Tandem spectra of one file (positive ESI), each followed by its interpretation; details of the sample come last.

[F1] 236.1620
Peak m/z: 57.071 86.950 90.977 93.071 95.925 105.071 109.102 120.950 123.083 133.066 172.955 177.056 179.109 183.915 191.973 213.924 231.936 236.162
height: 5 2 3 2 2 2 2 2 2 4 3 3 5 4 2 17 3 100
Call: Reads as inorganic or metal-containing ion. A better scan would help confirm this. Elutes at 3.7 min.

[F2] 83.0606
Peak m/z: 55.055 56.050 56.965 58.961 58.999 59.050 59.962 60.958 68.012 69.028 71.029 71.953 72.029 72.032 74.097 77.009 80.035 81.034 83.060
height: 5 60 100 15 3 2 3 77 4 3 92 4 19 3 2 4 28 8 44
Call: Best ion formula, uncertain: C4H7N2+. This spectrum alone may not be enough to confirm it. Some main peaks are unassigned, so the spectrum may be mixed. Elutes at 3.7 min.

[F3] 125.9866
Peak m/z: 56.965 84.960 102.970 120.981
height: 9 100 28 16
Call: Likely calcium adduct ion: CaC3H4NO2+. Elutes at 3.8 min.

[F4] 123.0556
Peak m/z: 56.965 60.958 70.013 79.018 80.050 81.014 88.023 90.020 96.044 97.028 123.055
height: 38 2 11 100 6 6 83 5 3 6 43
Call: C6H7N2O+; most likely C6H6N2O as [M+H]+. No structure assigned. Elutes at 3.9 min.

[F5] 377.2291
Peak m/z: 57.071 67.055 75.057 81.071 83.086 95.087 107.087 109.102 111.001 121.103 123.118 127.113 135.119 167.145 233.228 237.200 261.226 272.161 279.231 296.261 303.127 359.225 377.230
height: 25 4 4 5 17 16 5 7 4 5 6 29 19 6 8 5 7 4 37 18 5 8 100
ann: [C4H9+] [C5H7+] - [C6H9+] [C6H11+] [C7H11+] [C8H11+] [C8H13+] - - [C9H15+] - - - [C17H29+] - - - - - - - [C20H34NaO5+ (precursor)]
Call: C20H34NaO5+; most likely C20H34O5 as [M+Na]+. No structure assigned. Elutes at 3.9 min.
Possible structures for C20H34O5 [M+Na]+ (probability): 6% alprostadil, CCCCCC(O)C=CC1C(O)CC(=O)C1CCCCCCC(=O)O; 4% 5-F2c-IsoP, CCCCCC=CCC1C(O)CC(O)C1C=CC(O)CCCC(=O)O; 4% Prostaglandin H1, CCCCCC(O)C=CC1C2CC(OO2)C1CCCCCCC(=O)O; 86% other

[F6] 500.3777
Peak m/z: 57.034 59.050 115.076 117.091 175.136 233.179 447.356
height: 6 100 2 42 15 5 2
ann: [C3H5O+] [C3H7O+] - [C6H13O2+] [C12H17N+•] - -
Call: [M+NH4]+ of C24H50O9, probably PPG (8), CC(O)COC(C)COC(C)COC(C)COC(C)COC(C)COC(C)COC(C)CO. Elutes at 4.0 min.
Possible structures for C24H50O9 [M+NH4]+ (probability): 72% PPG (8), CC(O)COC(C)COC(C)COC(C)COC(C)COC(C)COC(C)COC(C)CO; 6% CC(O)COC(C)COC(C)COC(C)COCC(C)OCC(C)OCC(C)OCC(C)O; 22% other

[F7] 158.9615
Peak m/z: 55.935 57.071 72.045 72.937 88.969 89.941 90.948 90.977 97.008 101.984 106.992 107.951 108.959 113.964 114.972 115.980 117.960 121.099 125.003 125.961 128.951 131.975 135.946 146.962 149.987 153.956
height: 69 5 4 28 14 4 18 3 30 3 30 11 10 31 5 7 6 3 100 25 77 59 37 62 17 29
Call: Reads as inorganic or metal-containing ion. Elutes at 4.0 min.

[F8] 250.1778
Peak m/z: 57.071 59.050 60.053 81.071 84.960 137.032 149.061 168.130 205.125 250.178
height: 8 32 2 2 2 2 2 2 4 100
ann: [C4H9+] [C3H7O+] - [C6H9+] - - - - - [C13H25NNaO2+ (precursor)]
Call: C13H25NNaO2+; most likely C13H25NO2 as [M+Na]+. No structure assigned. This ion alone may not settle the call. Elutes at 4.0 min.

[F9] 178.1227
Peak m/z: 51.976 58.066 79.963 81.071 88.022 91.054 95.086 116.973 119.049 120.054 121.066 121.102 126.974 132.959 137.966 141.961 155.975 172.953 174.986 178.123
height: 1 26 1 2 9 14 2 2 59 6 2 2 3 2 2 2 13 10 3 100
ann: - [C3H8N+] - - - [C7H7+ (loss of C4H9NO)] - - [C8H7O+ (loss of C3H9N)] - - - - - - - - - - [C11H16NO+ (precursor)]
Call: Ion formula C11H16NO+; adduct and structure open. A better scan would help confirm this. Elutes at 4.1 min.
Possible structures for C11H16NO [M]+ (probability): 25% (2-formylphenyl)methyl-trimethylazanium, C[N+](C)(C)Cc1ccccc1C=O; 20% (3-formylphenyl)methyl-trimethylazanium, C[N+](C)(C)Cc1cccc(C=O)c1; 9% trimethyl(phenacyl)azanium, C[N+](C)(C)CC(=O)c1ccccc1; 46% other

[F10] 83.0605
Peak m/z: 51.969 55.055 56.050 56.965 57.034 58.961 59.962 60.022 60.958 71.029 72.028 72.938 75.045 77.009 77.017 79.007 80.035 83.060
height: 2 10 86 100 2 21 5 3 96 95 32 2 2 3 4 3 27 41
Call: Best ion formula, uncertain: C4H7N2+. This spectrum alone may not be enough to confirm it. Some main peaks are unassigned, so the spectrum may be mixed. Elutes at 4.1 min.

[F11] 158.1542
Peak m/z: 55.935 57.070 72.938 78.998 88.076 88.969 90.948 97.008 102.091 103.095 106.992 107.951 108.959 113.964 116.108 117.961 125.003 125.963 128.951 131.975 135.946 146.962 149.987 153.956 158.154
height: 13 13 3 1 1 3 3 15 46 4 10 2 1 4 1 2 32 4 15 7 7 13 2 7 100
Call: C9H20NO+; most likely C9H19NO as [M+H]+. No structure assigned. Elutes at 4.1 min.

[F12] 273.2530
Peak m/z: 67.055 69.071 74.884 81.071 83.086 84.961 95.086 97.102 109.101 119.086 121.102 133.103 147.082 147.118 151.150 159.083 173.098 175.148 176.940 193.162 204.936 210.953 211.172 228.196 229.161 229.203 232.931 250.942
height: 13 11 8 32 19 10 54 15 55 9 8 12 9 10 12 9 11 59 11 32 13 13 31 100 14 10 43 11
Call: Losses from the precursor: C2H7N to 228.196. Fragments with one fitting formula: 97.102 C7H13+, 83.086 C6H11+, 69.071 C5H9+, 67.055 C5H7+. Ranked ion formulas (unconfirmed): C15H33N2O2+ (score 0.16, explains 46%). Elutes at 4.1 min.

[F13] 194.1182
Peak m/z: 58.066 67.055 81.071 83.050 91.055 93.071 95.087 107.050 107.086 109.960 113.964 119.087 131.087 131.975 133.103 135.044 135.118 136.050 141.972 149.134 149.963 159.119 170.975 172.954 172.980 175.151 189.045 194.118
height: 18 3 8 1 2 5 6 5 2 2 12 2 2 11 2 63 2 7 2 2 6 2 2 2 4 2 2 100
ann: [C3H8N+] [C5H7+] [C6H9+] - - [C7H9+] [C7H11+ (loss of C4H5NO2)] - - - - - - - - [C8H7O2+ (loss of C3H9N)] - - - - - - - - - - - [C11H16NO2+ (precursor)]
Call: C11H16NO2+; most likely C11H15NO2 as [M+H]+. No structure assigned. A better scan would help confirm this. Elutes at 4.1 min.

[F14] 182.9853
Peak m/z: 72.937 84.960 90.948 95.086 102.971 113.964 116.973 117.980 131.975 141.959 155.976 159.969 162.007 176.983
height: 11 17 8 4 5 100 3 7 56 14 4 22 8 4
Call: Reads as inorganic or metal-containing ion. Elutes at 4.1 min.

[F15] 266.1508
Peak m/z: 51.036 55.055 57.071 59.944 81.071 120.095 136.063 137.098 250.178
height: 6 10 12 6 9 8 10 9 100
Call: Best ion formula, uncertain: C13H25KNO2+. This ion alone may not settle the call. Some main peaks are unassigned, so the spectrum may be mixed. Elutes at 4.1 min.

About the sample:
Source: Mus musculus
Acquired on: Q-Exactive
Preparation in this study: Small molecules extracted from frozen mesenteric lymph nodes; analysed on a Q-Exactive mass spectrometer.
Run details: material: mesenteric lymph node; treatment: IHH exposure in chamber; time: 4 weeks; medium: high-fat diet; genotype: LDLR knockout; latitude and longitude as deposited: 32.84 N, 117.26 W
Data set: Mouse Mesenteric Lymph Node Metabolites
